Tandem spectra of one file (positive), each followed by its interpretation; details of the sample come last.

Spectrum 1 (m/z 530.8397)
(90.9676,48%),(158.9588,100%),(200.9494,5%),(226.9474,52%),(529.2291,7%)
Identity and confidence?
Likely inorganic or metal-containing ion. Estimated probability 0.65. Retention time: 10.7 min.

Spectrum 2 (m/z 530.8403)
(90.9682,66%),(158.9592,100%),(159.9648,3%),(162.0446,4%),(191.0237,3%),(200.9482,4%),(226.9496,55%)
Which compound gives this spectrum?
Likely inorganic or metal-containing ion. Estimated probability 0.65. Retention time: 11.2 min.

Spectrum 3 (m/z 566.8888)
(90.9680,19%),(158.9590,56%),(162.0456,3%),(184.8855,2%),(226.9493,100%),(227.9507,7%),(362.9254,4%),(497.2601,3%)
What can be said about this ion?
Reads as salt cluster ion (C8O8F12Na5+). Estimated probability 0.86. Retention time: 11.2 min.

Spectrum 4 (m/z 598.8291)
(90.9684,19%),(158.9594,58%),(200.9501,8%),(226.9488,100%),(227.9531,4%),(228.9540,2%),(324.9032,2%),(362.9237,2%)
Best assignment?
Likely inorganic or metal-containing ion. Estimated probability 0.80. Retention time: 11.2 min.

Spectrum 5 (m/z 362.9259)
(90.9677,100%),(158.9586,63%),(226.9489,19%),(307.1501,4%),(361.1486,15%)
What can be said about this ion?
Likely inorganic or metal-containing ion. Estimated probability 0.65. Retention time: 11.0 min.

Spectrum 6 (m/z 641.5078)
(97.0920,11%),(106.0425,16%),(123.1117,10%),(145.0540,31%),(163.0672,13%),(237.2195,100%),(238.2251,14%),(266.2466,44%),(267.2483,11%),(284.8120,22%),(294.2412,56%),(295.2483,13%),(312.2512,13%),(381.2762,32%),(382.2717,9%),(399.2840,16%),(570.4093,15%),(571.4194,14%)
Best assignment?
Tentative composition C36H69N2O7+. Retention time: 10.1 min.

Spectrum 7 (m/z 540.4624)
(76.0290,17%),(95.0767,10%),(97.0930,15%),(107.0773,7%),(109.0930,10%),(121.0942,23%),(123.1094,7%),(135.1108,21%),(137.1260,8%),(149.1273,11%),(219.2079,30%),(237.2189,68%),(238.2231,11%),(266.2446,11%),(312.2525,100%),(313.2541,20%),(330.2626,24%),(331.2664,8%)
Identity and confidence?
Likely formula C32H61NO5 ([M+H]+, ion C32H62NO5+). Some main peaks are unassigned, so the spectrum may be mixed. Retention time: 10.3 min.

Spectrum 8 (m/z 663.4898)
(90.9680,2%),(128.0262,4%),(158.9581,3%),(226.9498,1%),(284.8131,5%),(285.8081,1%),(302.8234,1%),(334.2335,3%) C18H33NNaO3+,(403.2536,1%),(421.2663,13%) C21H38N2NaO5+,(422.2681,5%),(576.4601,15%),(577.4637,6%),(578.4615,2%),(601.4914,1%) C35H66N2NaO4+ (loss of CH2O3),(645.4780,6%) C36H66N2NaO6+ (loss of H2O),(646.4857,2%) C36H67N2NaO6+•,(663.4918,100%) C36H68N2NaO7+ (precursor)
Annotation?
[M+Na]+ of C36H68N2O7; a weak lead is Topostin D (D640), CCCCCCCCCCCCCC(CC(=O)NCC(=O)NC(CO)C(=O)O)OC(=O)CCCCCCCCCCCC(C)C or something close to it. Class: Carboxylic acids and derivatives. Estimated probability 0.52. Retention time: 10.1 min.
Structure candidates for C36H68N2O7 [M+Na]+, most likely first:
CC(C)CCCCCCCCCCCC(=O)OC(CCCCCCCCCCC(C)C)CC(=O)NCC(=O)NC(CO)C(=O)O (0.30)
Topostin D (D640), CCCCCCCCCCCCCC(CC(=O)NCC(=O)NC(CO)C(=O)O)OC(=O)CCCCCCCCCCCC(C)C (0.11)
NAGlySer 15:0/16:0, CCCCCCCCCCCCCCC(=O)OC(CCCCCCCC)CCCCCCC(=O)NCC(=O)NC(CO)C(=O)O (0.04)
CC(C)CCCCCCCCCCCC(CC(=O)NCC(=O)NC(CO)C(=O)O)OC(=O)CCCCCCCCCCC(C)C (in silico) (0.03)
none of these (0.52)

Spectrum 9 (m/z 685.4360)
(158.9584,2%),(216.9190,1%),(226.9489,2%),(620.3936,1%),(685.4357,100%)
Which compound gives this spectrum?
Ion formula C42H63NaO4P+; adduct and structure open. Another ion of the same compound would help confirm this. Retention time: 11.4 min.

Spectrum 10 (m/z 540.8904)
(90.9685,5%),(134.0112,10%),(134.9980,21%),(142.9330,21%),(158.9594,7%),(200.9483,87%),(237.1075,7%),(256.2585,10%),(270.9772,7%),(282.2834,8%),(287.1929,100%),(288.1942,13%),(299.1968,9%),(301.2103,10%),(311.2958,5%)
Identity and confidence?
Likely inorganic or metal-containing ion. This scan alone may not settle the call. Estimated probability 0.78. Retention time: 11.3 min.

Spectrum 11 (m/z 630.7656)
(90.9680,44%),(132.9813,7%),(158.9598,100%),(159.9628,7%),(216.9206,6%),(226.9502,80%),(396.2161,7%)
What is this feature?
Likely inorganic or metal-containing ion. Estimated probability 0.80. Retention time: 10.7 min.

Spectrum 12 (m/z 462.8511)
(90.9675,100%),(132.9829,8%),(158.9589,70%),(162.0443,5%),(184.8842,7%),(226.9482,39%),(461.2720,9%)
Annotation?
Likely inorganic or metal-containing ion. Estimated probability 0.65. Retention time: 10.7 min.

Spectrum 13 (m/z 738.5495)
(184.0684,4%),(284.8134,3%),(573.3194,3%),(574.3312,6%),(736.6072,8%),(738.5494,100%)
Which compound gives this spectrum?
Tentative composition C40H77NNaO9+. This scan alone may not settle the call. Retention time: 9.7 min.

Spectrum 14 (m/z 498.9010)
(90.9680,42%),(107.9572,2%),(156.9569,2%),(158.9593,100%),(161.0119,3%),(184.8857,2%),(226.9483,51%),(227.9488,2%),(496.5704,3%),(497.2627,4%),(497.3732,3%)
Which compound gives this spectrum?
Likely inorganic or metal-containing ion. Estimated probability 0.80. Retention time: 11.2 min.

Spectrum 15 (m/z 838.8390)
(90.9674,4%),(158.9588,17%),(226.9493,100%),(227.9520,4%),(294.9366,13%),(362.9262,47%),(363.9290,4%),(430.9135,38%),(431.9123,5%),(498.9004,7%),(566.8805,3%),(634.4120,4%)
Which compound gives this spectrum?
Reads as salt cluster ion (C12H8O20F6Na11+). Estimated probability 0.89. Retention time: 11.7 min.

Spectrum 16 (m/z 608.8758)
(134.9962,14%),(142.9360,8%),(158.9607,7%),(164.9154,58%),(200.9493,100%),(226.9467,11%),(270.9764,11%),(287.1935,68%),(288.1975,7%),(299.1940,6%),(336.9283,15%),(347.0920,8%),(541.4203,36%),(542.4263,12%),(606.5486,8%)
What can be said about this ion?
Likely inorganic or metal-containing ion. This scan alone may not settle the call. Estimated probability 0.78. Retention time: 11.3 min.

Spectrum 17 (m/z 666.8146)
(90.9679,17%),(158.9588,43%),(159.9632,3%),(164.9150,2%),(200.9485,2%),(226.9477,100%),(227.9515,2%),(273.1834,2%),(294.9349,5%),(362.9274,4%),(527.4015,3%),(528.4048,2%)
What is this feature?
Likely inorganic or metal-containing ion. Estimated probability 0.80. Retention time: 11.1 min.

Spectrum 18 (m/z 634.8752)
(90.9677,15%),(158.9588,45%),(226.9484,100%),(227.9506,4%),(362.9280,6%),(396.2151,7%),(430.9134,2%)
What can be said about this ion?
Likely inorganic or metal-containing ion. Estimated probability 0.80. Retention time: 11.4 min.

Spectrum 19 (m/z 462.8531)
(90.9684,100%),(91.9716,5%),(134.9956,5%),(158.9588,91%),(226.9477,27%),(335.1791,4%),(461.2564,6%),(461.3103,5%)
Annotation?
Likely inorganic or metal-containing ion. Estimated probability 0.65. Retention time: 11.2 min.

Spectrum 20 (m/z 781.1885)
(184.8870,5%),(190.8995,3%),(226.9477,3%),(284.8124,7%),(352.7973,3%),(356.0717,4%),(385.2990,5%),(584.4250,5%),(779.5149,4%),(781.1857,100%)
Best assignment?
Likely siloxane background ion. This scan alone may not settle the call. Estimated probability 0.93. Retention time: 10.2 min.

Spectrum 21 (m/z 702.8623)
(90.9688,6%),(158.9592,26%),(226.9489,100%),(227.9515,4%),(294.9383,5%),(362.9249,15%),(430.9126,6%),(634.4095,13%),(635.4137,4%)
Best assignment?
Reads as salt cluster ion (C7H14O21P2Na9+). This scan alone may not settle the call. Estimated probability 0.74. Retention time: 11.4 min.

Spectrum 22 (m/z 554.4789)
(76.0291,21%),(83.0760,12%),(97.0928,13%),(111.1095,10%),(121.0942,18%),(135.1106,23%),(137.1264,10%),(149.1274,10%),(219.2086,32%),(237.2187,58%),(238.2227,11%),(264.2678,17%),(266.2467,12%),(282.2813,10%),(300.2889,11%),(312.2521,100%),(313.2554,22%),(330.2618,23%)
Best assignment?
[M+H]+ of C33H63NO5; a weak lead is CCCCCCCCCCCCCCC(CC(=O)NCC(=O)O)OC(=O)CCCCCCCCCCC(C)C or something close to it. Some main peaks are unassigned, so the spectrum may be mixed. Retention time: 10.5 min.

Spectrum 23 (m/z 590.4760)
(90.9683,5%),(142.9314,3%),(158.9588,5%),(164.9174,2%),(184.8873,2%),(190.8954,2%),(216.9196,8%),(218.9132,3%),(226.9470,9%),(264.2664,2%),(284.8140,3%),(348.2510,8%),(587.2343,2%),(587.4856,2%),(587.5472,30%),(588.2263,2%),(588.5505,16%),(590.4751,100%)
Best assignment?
Tentative composition C34H65NNaO5+. Retention time: 10.7 min.

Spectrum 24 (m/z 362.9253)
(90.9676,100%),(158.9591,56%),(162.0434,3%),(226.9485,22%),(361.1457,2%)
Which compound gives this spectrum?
Likely inorganic or metal-containing ion. Estimated probability 0.65. Retention time: 11.5 min.

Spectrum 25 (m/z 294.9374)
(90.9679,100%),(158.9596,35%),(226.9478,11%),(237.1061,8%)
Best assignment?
Likely inorganic or metal-containing ion. Estimated probability 0.65. Retention time: 11.5 min.

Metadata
Source: Kyphosus vaigiensis
Mass spectrometer: maXis
Preparation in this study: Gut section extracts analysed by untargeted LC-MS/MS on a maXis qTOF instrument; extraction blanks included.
Material: hindgut
Setting: farmed
Treatment: Sargassum diet
Study: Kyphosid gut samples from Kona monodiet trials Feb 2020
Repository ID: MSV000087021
